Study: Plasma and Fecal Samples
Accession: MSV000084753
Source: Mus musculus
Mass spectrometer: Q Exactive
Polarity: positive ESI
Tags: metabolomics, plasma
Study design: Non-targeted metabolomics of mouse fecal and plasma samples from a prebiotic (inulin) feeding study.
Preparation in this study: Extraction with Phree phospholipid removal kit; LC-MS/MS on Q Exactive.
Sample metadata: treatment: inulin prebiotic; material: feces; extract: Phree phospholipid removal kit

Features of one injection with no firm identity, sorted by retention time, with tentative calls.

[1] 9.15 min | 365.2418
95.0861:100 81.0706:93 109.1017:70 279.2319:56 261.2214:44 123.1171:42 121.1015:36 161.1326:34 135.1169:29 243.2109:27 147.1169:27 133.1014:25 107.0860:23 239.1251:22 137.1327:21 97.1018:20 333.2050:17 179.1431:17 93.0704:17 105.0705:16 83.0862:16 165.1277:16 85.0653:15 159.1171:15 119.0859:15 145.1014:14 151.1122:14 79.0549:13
Small ions: 165.1277 C11H17O+, 161.1326 C12H17+, 159.1171 C12H15+, 151.1122 C10H15O+, 147.1169 C11H15+, 145.1014 C11H13+, 137.1327 C10H17+, 135.1169 C10H15+, 133.1014 C10H13+, 123.1171 C9H15+, 121.1015 C9H13+, 119.0859 C9H11+, 109.1017 C8H13+, 107.0860 C8H11+, 105.0705 C8H9+, 97.1018 C7H13+, 95.0861 C7H11+, 93.0704 C7H9+, 85.0653 C5H9O+, 83.0862 C6H11+, 81.0706 C6H9+, 79.0549 C6H7+. Formula: undetermined. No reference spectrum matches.

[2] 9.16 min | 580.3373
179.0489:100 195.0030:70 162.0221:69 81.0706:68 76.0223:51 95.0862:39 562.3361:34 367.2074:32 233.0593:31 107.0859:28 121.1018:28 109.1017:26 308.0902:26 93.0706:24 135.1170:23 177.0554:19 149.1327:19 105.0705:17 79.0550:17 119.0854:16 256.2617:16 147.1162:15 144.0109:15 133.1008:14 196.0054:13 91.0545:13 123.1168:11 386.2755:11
Small ions: 149.1327 C11H17+, 135.1170 C10H15+, 133.1008 C10H13+, 123.1168 C9H15+, 121.1018 C9H13+, 119.0854 C9H11+, 109.1017 C8H13+, 107.0859 C8H11+, 105.0705 C8H9+, 95.0862 C7H11+, 93.0706 C7H9+, 91.0545 C7H7+, 81.0706 C6H9+, 79.0550 C6H7+. Formula: undetermined. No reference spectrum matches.

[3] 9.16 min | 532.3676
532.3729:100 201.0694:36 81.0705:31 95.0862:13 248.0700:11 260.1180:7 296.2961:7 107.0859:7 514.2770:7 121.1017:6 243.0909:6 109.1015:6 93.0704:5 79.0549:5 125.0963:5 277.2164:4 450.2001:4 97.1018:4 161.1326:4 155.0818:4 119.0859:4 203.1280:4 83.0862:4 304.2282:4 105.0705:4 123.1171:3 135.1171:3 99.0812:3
Small ions: 161.1326 C12H17+, 155.0818 C7H11N2O2+, 135.1171 C10H15+, 125.0963 C8H13O+, 123.1171 C9H15+, 121.1017 C9H13+, 119.0859 C9H11+, 109.1015 C8H13+, 107.0859 C8H11+, 105.0705 C8H9+, 99.0812 C6H11O+, 97.1018 C7H13+, 95.0862 C7H11+, 93.0704 C7H9+, 83.0862 C6H11+, 81.0705 C6H9+, 79.0549 C6H7+. Formula: undetermined. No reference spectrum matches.

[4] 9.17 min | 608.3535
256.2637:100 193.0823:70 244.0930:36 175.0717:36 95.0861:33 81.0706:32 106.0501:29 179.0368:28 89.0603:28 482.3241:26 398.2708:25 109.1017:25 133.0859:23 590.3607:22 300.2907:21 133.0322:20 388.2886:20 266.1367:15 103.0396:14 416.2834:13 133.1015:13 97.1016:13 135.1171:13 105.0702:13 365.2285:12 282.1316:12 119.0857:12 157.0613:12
Small ions: 157.0613 C6H9N2O3+, 135.1171 C10H15+, 133.1015 C10H13+, 119.0857 C9H11+, 109.1017 C8H13+, 106.0501 C3H8NO3+, 105.0702 C8H9+, 103.0396 C4H7O3+, 97.1016 C7H13+, 95.0861 C7H11+, 89.0603 C4H9O2+, 81.0706 C6H9+. Often a marker: 89.0603 (polyethylene glycol unit); isomers are possible. Ranked ion formulas (unconfirmed): C31H50N3O9+ 0.11. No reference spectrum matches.

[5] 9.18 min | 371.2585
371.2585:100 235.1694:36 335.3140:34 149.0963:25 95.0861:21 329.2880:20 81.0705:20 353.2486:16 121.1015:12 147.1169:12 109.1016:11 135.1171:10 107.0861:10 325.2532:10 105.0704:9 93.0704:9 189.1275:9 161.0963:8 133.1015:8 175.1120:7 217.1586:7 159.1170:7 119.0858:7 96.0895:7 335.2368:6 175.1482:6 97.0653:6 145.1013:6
[M+H]+ of C24H34O3, probably 3-oxochola-4,6-dien-24-oate, CC(CCC(=O)O)C1CCC2C3C=CC4=CC(=O)CCC4(C)C3CCC12C.
Fragment ions: 371.2585: C24H35O3+ precursor; 353.2486: C24H33O2+ loss of H2O; 335.2368: C24H31O+ loss of 2 H2O; 325.2532: C23H33O+ loss of CH2O2; 235.1694: C15H23O2+; 217.1586: C15H21O+; 189.1275: C13H17O+; 175.1482: C13H19+; 175.1120: C12H15O+; 161.0963: C11H13O+; 159.1170: C12H15+; 149.0963: C10H13O+; 147.1169: C11H15+; 145.1013: C11H13+; 135.1171: C10H15+; 133.1015: C10H13+; 121.1015: C9H13+; 119.0858: C9H11+; 109.1016: C8H13+; 107.0861: C8H11+; 105.0704: C8H9+; 97.0653: C6H9O+; 95.0861: C7H11+; 93.0704: C7H9+; 81.0705: C6H9+
Structure candidates for C24H34O3 [M+H]+, most likely first: 3-oxochola-4,6-dien-24-oate, CC(CCC(=O)O)C1CCC2C3C=CC4=CC(=O)CCC4(C)C3CCC12C: 84%; something else: 16%

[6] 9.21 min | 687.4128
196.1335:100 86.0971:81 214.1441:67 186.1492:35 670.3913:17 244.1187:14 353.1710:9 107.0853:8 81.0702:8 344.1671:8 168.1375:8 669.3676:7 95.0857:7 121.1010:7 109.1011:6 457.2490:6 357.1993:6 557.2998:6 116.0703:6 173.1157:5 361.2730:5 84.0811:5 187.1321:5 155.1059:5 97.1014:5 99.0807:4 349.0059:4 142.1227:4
Small ions: 121.1010 C9H13+, 116.0703 C5H10NO2+, 109.1011 C8H13+, 107.0853 C8H11+, 95.0857 C7H11+, 86.0971 C5H12N+, 81.0702 C6H9+. Often a marker: 86.0971 (leucine or isoleucine immonium); isomers are possible. Formula: undetermined. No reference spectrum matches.

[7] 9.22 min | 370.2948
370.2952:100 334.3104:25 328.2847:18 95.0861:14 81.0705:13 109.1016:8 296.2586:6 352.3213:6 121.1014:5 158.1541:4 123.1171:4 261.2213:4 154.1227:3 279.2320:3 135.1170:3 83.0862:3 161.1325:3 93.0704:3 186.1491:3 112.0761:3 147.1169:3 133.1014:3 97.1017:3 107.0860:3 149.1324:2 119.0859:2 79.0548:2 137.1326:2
Ion formula C21H40NO4+; adduct and structure open.
Fragment ions: 370.2952: C21H40NO4+ precursor; 328.2847: C19H38NO3+ loss of C2H2O; 296.2586: C18H34NO2+ loss of C3H6O2; 279.2320: C18H31O2+ loss of C3H9NO2; 261.2213: C18H29O+; 186.1491: C10H20NO2+; 161.1325: C12H17+; 158.1541: C9H20NO+; 154.1227: C9H16NO+; 149.1324: C11H17+; 147.1169: C11H15+; 137.1326: C10H17+; 135.1170: C10H15+; 133.1014: C10H13+; 123.1171: C9H15+; 121.1014: C9H13+; 119.0859: C9H11+; 112.0761: C6H10NO+; 109.1016: C8H13+; 107.0860: C8H11+; 97.1017: C7H13+; 95.0861: C7H11+; 93.0704: C7H9+; 83.0862: C6H11+; 81.0705: C6H9+; 79.0548: C6H7+

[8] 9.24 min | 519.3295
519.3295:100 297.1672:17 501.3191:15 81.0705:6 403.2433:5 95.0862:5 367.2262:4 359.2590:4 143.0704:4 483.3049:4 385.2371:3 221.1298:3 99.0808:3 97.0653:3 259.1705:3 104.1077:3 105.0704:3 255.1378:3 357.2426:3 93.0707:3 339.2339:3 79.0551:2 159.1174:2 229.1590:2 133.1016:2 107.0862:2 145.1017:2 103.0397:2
Ion formula probably C28H48NaO7+. Another ion of the same compound would help confirm this.
Fragment ions: 519.3295: C28H48NaO7+ precursor; 501.3191: C28H46NaO6+ loss of H2O; 385.2371: C22H34NaO4+; 359.2590: C23H35O3+; 357.2426: C21H34NaO3+; 297.1672: C14H26NaO5+; 259.1705: C17H23O2+; 255.1378: C17H19O2+; 229.1590: C16H21O+; 159.1174: C12H15+; 145.1017: C11H13+; 143.0704: C7H11O3+; 133.1016: C10H13+; 107.0862: C8H11+; 105.0704: C8H9+; 103.0397: C4H7O3+; 99.0808: C6H11O+; 97.0653: C6H9O+; 95.0862: C7H11+; 93.0707: C7H9+; 81.0705: C6H9+; 79.0551: C6H7+

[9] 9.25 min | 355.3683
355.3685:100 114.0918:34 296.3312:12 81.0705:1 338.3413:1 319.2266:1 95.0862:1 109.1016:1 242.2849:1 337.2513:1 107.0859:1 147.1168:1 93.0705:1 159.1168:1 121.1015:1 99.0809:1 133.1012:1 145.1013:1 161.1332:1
Likely CCCCCCCCCCCCCCCCNCCCCNC(C)=O or a close isomer (C22H46N2O, [M+H]+).
Fragment ions: 355.3685: C22H47N2O+ precursor; 296.3312: C20H42N+ loss of C2H5NO; 114.0918: C6H12NO+
Structure candidates for C22H46N2O [M+H]+, most likely first: CCCCCCCCCCCCCCCCNCCCCNC(C)=O: 79%; something else: 21%

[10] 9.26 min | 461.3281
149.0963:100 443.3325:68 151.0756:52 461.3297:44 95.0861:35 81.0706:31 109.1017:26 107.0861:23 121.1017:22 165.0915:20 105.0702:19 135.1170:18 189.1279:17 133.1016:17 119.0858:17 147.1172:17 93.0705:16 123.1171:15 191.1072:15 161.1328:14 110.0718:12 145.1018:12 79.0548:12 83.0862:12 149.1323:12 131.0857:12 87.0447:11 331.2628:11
Small ions: 161.1328 C12H17+, 149.1323 C11H17+, 147.1172 C11H15+, 145.1018 C11H13+, 135.1170 C10H15+, 133.1016 C10H13+, 131.0857 C10H11+, 123.1171 C9H15+, 121.1017 C9H13+, 119.0858 C9H11+, 109.1017 C8H13+, 107.0861 C8H11+, 105.0702 C8H9+, 95.0861 C7H11+, 93.0705 C7H9+, 87.0447 C4H7O2+, 83.0862 C6H11+, 81.0706 C6H9+, 79.0548 C6H7+. Formula: undetermined. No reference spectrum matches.

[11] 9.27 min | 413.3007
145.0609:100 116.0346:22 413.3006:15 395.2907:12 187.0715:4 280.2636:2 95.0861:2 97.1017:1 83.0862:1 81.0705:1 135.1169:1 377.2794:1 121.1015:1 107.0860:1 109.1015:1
Ion formula probably C20H46O6P+. May be an in-source fragment. Some main peaks are unassigned, so the spectrum may be mixed.

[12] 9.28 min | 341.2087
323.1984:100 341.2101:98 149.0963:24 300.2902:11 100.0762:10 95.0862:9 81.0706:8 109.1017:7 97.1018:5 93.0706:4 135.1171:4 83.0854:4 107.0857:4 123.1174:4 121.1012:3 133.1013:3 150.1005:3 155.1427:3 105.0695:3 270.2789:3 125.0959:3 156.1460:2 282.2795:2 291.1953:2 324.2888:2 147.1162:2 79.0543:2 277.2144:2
Ion formula probably C20H30NaO3+. Another ion of the same compound would help confirm this.
Fragment ions: 341.2101: C20H30NaO3+ precursor; 323.1984: C20H28NaO2+ loss of H2O; 149.0963: C10H13O+; 135.1171: C10H15+; 109.1017: C8H13+; 97.1018: C7H13+; 95.0862: C7H11+; 93.0706: C7H9+; 83.0854: C6H11+; 81.0706: C6H9+

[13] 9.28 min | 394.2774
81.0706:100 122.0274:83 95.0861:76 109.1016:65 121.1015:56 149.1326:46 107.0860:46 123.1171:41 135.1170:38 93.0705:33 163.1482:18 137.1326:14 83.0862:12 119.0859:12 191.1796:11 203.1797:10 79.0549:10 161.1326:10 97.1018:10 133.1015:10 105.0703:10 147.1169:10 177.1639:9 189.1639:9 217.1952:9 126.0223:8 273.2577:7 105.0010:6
Tentatively S-geranylgeranyl-cysteine, CC(C)=CCCC(C)=CCCC(C)=CCCC(C)=CCSCC(N)C(=O)O (C23H39NO2S, [M+H]+).
Fragment ions: 273.2577: C20H33+; 217.1952: C16H25+; 203.1797: C15H23+; 191.1796: C14H23+; 189.1639: C14H21+; 177.1639: C13H21+; 163.1482: C12H19+; 161.1326: C12H17+; 149.1326: C11H17+; 147.1169: C11H15+; 137.1326: C10H17+; 135.1170: C10H15+; 133.1015: C10H13+; 123.1171: C9H15+; 122.0274: C3H8NO2S+; 121.1015: C9H13+; 119.0859: C9H11+; 109.1016: C8H13+; 107.0860: C8H11+; 105.0703: C8H9+; 105.0010: C3H5O2S+; 97.1018: C7H13+; 95.0861: C7H11+; 93.0705: C7H9+; 83.0862: C6H11+; 81.0706: C6H9+; 79.0549: C6H7+
Structure candidates for C23H39NO2S [M+H]+, most likely first: S-geranylgeranyl-cysteine, CC(C)=CCCC(C)=CCCC(C)=CCCC(C)=CCSCC(N)C(=O)O: 59%; CC(C)=CCCC(C)=CCC(C=C(C)CCC=C(C)C)SCC(N)C(=O)O: 6%; CC(C)=CCCC(C)=CCCC(C)=CCCC(C)=CCNC(CS)C(=O)O: 5%; CC(C)=CCCC(C)=CCCC(C)=CCCC(C)=CCOC(=O)C(N)CS: 3%; something else: 27%

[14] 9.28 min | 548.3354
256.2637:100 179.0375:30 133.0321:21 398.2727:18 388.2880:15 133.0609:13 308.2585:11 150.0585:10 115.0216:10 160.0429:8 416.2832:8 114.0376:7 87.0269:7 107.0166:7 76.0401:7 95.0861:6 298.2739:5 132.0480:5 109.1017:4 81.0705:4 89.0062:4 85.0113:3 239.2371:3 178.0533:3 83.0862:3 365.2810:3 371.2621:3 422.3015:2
Ion formula probably C26H50N3O7S+.
Fragment ions: 416.2832: C22H42NO4S+; 398.2727: C22H40NO3S+; 388.2880: C21H42NO3S+; 308.2585: C19H34NO2+; 298.2739: C18H36NO2+; 256.2637: C16H34NO+; 179.0375: C6H11O4S+; 160.0429: C6H10NO2S+; 150.0585: C5H12NO2S+; 133.0609: C4H9N2O3+; 133.0321: C5H9O2S+; 132.0480: C5H10NOS+; 115.0216: C5H7OS+; 114.0376: C5H8NS+; 109.1017: C8H13+; 107.0166: C3H7O2S+; 95.0861: C7H11+; 87.0269: C4H7S+; 76.0401: C2H6NO2+

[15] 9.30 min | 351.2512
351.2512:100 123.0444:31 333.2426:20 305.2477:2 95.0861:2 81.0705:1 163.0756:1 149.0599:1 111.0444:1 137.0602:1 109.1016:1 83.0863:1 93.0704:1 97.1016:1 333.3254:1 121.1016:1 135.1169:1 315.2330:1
Ion formula probably C19H36NaO4+. Another ion of the same compound would help confirm this.
Fragment ions: 351.2512: C19H36NaO4+ precursor; 123.0444: C7H7O2+; 111.0444: C6H7O2+; 95.0861: C7H11+; 81.0705: C6H9+
